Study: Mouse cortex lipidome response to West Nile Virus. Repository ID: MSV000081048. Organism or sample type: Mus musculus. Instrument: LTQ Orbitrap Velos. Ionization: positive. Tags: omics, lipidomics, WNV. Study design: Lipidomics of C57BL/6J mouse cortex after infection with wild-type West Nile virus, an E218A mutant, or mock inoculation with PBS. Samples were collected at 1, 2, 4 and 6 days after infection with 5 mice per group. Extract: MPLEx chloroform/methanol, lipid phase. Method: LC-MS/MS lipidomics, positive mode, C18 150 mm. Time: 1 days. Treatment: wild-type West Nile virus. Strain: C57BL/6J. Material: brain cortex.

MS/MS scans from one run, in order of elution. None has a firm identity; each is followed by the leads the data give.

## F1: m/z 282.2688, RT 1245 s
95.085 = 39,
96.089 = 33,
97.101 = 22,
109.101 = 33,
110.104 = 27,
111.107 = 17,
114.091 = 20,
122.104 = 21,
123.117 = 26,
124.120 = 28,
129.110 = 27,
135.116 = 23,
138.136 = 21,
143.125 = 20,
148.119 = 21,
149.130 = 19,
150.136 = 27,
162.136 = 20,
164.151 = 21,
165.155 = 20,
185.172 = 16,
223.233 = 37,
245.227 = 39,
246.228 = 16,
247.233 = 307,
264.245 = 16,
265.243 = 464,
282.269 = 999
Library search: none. Formula: undetermined. Losses from the precursor: NH3 to 265.243, H2O + NH3 to 247.233.

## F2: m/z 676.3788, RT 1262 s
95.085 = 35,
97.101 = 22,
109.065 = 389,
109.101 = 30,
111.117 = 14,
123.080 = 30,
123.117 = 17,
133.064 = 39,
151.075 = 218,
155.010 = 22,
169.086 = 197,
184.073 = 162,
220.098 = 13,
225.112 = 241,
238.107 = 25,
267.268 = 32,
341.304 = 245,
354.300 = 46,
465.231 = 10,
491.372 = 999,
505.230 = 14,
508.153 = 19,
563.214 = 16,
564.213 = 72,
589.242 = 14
Tentatively the lipid PS 27:3;O (C33H58NO11P, [M+H]+). (p = 0.84).
Assigned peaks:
- 109.065 = C7H9O+
- 151.075 = C9H11O2+
- 169.086 = C9H13O3+
- 184.073 = C5H15NO4P+
- 225.112 = C12H17O4+
- 341.304 = C21H41O3+
- 354.300 = C21H40NO3+
- 491.372 = C30H51O5+

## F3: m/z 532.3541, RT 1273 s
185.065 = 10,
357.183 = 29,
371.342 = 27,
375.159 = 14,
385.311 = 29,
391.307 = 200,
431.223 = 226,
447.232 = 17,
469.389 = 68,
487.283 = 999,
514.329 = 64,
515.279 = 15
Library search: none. Ranked ion formulas (unconfirmed): C31H51NO4P+ (82% of fragment height). Top candidate: [M+H]+ of C31H50NO4P.

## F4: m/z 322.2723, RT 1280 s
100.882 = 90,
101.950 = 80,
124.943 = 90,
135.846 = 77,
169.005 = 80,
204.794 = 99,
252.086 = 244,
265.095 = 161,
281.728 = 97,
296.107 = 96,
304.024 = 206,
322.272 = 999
Ion formula probably C20H36NO2+.

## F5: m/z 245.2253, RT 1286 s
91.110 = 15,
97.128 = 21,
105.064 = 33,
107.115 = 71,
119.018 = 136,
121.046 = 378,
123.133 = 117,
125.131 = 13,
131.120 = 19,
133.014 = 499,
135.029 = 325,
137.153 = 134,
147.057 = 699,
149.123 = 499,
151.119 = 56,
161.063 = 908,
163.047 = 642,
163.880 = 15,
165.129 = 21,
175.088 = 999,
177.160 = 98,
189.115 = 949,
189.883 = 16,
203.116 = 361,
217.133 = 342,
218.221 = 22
Ion formula C18H29+; adduct and structure open. A better scan would help confirm this. Some main peaks are unassigned, so the spectrum may be mixed.

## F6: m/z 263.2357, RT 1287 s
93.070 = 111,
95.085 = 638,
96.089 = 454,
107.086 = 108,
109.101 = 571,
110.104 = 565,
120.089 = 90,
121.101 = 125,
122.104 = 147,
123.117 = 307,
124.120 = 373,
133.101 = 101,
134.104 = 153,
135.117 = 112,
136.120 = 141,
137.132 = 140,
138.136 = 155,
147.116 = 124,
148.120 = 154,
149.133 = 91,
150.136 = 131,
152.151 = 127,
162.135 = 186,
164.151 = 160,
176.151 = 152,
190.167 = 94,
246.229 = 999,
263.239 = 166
Ion formula C18H31O+; adduct and structure open. Some main peaks are unassigned, so the spectrum may be mixed.

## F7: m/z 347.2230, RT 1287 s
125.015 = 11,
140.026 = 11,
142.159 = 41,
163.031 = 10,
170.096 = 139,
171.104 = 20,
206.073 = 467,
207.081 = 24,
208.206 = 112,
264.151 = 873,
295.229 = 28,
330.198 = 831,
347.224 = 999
Ion formula probably C21H32ClN2+. (p = 0.66).
Assigned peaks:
- 142.159 = C9H20N+
- 170.096 = C12H12N+
- 206.073 = C12H13ClN+
- 208.206 = C14H26N+
- 264.151 = C16H23ClN+ (C5H9N lost)
- 330.198 = C21H29ClN+ (NH3 lost)
- 347.224 = precursor

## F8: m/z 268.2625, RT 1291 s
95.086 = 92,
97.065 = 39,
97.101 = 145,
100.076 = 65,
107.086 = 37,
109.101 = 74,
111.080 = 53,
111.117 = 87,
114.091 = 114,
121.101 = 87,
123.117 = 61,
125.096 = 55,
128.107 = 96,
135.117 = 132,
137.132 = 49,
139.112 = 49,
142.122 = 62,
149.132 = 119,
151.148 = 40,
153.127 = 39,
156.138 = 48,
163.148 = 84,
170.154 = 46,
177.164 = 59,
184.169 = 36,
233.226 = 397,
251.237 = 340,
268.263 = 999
Tentatively the lipid FA 17:1 amide (C17H33NO, [M+H]+). (p = 0.54).
Assigned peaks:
- 95.086 = C7H11+
- 97.065 = C6H9O+
- 97.101 = C7H13+
- 100.076 = C5H10NO+
- 107.086 = C8H11+
- 109.101 = C8H13+
- 111.080 = C7H11O+
- 111.117 = C8H15+
- 114.091 = C6H12NO+
- 121.101 = C9H13+
- 123.117 = C9H15+
- 125.096 = C8H13O+
- 128.107 = C7H14NO+
- 135.117 = C10H15+
- 137.132 = C10H17+
- 139.112 = C9H15O+
- 142.122 = C8H16NO+
- 151.148 = C11H19+
- 153.127 = C10H17O+
- 156.138 = C9H18NO+
- 170.154 = C10H20NO+ (C7H14 lost)
- 184.169 = C11H22NO+ (C6H12 lost)
- 233.226 = C17H29+ (H2O + NH3 lost)
- 251.237 = C17H31O+ (NH3 lost)
- 268.263 = precursor

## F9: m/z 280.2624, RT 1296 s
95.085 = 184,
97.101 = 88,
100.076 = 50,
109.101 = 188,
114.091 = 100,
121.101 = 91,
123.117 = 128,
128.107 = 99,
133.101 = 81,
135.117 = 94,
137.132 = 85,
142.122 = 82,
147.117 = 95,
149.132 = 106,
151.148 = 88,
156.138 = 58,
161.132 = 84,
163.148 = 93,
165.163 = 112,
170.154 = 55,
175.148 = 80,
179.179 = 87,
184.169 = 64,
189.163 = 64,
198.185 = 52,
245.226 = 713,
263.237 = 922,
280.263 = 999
Ion C18H34NO+, likely [M+H]+ of C18H33NO; structure open. (p = 0.88).
Assigned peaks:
- 95.085 = C7H11+
- 97.101 = C7H13+
- 100.076 = C5H10NO+
- 109.101 = C8H13+
- 114.091 = C6H12NO+
- 121.101 = C9H13+
- 123.117 = C9H15+
- 128.107 = C7H14NO+
- 133.101 = C10H13+
- 135.117 = C10H15+
- 137.132 = C10H17+
- 142.122 = C8H16NO+
- 147.117 = C11H15+
- 149.132 = C11H17+
- 151.148 = C11H19+
- 156.138 = C9H18NO+
- 163.148 = C12H19+
- 165.163 = C12H21+
- 170.154 = C10H20NO+
- 179.179 = C13H23+
- 184.169 = C11H22NO+ (C7H12 lost)
- 198.185 = C12H24NO+ (C6H10 lost)
- 245.226 = C18H29+ (H2O + NH3 lost)
- 263.237 = C18H31O+ (NH3 lost)
- 280.263 = precursor

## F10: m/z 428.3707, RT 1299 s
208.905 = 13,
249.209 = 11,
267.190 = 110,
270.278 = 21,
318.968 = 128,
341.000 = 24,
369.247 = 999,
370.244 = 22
Ion formula probably C25H50NO4+. A better scan would help confirm this. Some main peaks are unassigned, so the spectrum may be mixed.

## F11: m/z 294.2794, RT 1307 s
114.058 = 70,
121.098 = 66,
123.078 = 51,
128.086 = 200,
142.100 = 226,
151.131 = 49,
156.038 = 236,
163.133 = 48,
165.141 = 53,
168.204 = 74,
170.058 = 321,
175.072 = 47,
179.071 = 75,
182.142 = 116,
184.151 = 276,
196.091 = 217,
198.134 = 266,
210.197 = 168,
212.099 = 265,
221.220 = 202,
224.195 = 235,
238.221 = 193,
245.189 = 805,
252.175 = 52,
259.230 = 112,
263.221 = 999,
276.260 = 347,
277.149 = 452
Ion formula probably C19H36NO+. A better scan would help confirm this. Some main peaks are unassigned, so the spectrum may be mixed.

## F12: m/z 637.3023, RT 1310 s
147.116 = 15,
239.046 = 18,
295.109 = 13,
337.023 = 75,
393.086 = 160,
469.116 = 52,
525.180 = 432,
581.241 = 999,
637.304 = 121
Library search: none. Ranked ion formulas (unconfirmed): C27H50NaO15+ (100% of fragment height). Top candidate: [M+Na]+ of C27H50O15. If C27H50NaO15+: fragment formulas: 581.241 C23H42NaO15+, 525.180 C19H34NaO15+, 469.116 C15H26NaO15+, 393.086 C11H21O15+, 337.023 C7H13O15+. Losses from the precursor: C4H8 to 581.241.

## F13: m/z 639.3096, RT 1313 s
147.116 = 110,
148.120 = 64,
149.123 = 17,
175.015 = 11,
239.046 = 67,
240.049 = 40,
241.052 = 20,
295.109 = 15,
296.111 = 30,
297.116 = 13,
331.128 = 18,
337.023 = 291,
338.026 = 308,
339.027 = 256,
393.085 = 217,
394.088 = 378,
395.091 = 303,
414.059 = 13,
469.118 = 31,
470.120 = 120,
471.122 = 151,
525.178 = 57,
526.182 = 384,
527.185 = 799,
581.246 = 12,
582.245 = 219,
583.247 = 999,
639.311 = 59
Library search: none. Formula: undetermined. Losses from the precursor: C4H8 to 583.247. Small ions: 147.116 C11H15+.

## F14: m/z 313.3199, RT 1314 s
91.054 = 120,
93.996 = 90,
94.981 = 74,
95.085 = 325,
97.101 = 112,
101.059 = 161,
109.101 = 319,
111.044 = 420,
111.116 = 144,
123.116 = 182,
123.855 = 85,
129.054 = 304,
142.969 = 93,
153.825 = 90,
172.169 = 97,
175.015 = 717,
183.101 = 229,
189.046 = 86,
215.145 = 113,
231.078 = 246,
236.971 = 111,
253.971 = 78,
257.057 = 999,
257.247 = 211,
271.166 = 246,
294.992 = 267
Ion formula probably C19H41N2O+. This spectrum alone may not be enough to confirm it.

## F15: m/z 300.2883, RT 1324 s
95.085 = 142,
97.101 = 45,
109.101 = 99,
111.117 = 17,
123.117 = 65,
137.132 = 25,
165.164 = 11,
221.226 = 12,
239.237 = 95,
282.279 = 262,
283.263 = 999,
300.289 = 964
[M+H]+ of C18H37NO2; probably Palmitoylethanolamide, CCCCCCCCCCCCCCCC(=O)NCCO or a near isomer. Class: Organonitrogen compounds. (p = 0.75).
Possible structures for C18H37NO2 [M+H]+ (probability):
- Palmitoylethanolamide, CCCCCCCCCCCCCCCC(=O)NCCO 0.75
- 2-aminoethyl hexadecanoate, CCCCCCCCCCCCCCCC(=O)OCCN 0.04
- something else 0.21
Assigned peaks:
- 95.085 = C7H11+
- 97.101 = C7H13+
- 109.101 = C8H13+
- 123.117 = C9H15+
- 239.237 = C16H31O+ (C2H7NO lost)
- 282.279 = C18H36NO+ (H2O lost)
- 283.263 = C18H35O2+ (NH3 lost)
- 300.289 = precursor

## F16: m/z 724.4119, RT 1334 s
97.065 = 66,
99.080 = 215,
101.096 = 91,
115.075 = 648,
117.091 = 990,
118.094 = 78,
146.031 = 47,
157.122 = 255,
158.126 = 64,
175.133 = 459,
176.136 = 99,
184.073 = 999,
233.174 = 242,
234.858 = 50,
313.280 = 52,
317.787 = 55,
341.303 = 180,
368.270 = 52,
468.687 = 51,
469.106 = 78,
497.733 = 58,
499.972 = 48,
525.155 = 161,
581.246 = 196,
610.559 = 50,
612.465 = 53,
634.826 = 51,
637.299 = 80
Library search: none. Ranked ion formulas (unconfirmed): C38H59N3NaO9+ (72% of fragment height). Small ions: 157.122 C9H17O2+, 117.091 C6H13O2+, 115.075 C6H11O2+, 101.096 C6H13O+, 99.080 C6H11O+, 97.065 C6H9O+.

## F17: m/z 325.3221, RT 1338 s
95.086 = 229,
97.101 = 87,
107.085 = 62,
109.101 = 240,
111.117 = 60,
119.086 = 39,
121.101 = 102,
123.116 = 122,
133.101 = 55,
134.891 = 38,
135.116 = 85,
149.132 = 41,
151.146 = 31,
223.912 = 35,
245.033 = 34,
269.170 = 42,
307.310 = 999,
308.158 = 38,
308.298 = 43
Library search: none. Formula: undetermined. Small ions: 123.116 C9H15+, 121.101 C9H13+, 111.117 C8H15+, 109.101 C8H13+, 107.085 C8H11+, 97.101 C7H13+, 95.086 C7H11+.

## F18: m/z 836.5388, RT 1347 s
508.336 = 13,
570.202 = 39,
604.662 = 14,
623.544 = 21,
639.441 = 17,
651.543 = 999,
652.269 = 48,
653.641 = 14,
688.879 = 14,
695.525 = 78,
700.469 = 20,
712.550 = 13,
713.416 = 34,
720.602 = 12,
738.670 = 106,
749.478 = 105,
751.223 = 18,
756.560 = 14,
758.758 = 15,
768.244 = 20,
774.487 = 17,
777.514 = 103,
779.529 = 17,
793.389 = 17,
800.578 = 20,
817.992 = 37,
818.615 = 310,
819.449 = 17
Tentatively the lipid PS 40:6 (C46H78NO10P, [M+H]+). (p = 0.69).
Assigned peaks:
- 651.543 = C39H73NO6+•
- 695.525 = C44H71O6+
- 749.478 = C45H68NO6P+•

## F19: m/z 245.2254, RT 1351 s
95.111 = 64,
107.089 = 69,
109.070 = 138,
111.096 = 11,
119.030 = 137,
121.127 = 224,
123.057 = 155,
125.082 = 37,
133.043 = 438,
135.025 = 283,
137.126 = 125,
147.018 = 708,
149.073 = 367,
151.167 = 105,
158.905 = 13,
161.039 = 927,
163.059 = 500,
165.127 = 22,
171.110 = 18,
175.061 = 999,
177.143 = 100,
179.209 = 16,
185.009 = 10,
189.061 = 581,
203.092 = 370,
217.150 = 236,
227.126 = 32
Ion formula C18H29+; adduct and structure open. A better scan would help confirm this. Some main peaks are unassigned, so the spectrum may be mixed.
